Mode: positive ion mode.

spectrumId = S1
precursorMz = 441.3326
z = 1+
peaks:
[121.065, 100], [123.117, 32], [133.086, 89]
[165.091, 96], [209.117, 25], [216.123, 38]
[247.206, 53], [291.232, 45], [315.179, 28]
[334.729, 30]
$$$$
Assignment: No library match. No formula scored well. By mass alone: 133.086 C6H13O3+, 123.117 C9H15+, 121.065 C8H9O+. Commonly read as 133.086 (polyethylene glycol unit), though other structures fit. It comes off at 873 s.

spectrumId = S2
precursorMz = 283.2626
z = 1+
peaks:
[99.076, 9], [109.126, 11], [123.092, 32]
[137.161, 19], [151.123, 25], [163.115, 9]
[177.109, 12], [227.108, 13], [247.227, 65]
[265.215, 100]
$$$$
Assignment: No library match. No formula scored well. It comes off at 906 s.

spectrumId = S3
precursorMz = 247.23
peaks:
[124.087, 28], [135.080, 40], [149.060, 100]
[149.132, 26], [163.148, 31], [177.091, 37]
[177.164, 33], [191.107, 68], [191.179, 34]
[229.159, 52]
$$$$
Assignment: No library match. No formula scored well. It comes off at 917 s.

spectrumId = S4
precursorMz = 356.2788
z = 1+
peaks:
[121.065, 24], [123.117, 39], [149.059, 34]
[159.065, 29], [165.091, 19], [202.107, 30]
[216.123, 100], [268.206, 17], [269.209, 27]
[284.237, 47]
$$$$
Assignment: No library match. No formula scored well. By mass alone: 123.117 C9H15+, 121.065 C8H9O+. It comes off at 893 s.

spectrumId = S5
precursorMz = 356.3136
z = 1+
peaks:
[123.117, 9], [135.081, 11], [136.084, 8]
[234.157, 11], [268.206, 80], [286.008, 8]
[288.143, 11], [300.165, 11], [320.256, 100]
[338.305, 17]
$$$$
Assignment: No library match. No formula scored well. By mass alone: 135.081 C9H11O+, 123.117 C9H15+. It comes off at 927 s.

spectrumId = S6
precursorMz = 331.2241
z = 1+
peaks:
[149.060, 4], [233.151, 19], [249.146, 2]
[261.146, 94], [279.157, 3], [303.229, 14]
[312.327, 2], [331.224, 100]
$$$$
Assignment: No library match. No formula scored well. It comes off at 929 s.

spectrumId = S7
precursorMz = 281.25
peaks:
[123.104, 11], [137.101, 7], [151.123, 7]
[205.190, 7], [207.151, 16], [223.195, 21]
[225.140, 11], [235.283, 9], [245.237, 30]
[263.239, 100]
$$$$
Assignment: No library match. No formula scored well. It comes off at 889 s.

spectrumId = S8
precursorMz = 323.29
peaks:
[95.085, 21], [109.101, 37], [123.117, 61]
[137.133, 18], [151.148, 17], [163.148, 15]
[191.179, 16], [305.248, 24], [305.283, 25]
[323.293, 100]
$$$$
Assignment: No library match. No formula scored well. By mass alone: 123.117 C9H15+, 109.101 C8H13+, 95.085 C7H11+. It comes off at 906 s.

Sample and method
Sample origin: Homo sapiens
Acquired on: LTQ Orbitrap Velos
Time: 48 h
Extract: MPLEx chloroform phase (lipids)
Treatment: icMERS-CoV infection
Material: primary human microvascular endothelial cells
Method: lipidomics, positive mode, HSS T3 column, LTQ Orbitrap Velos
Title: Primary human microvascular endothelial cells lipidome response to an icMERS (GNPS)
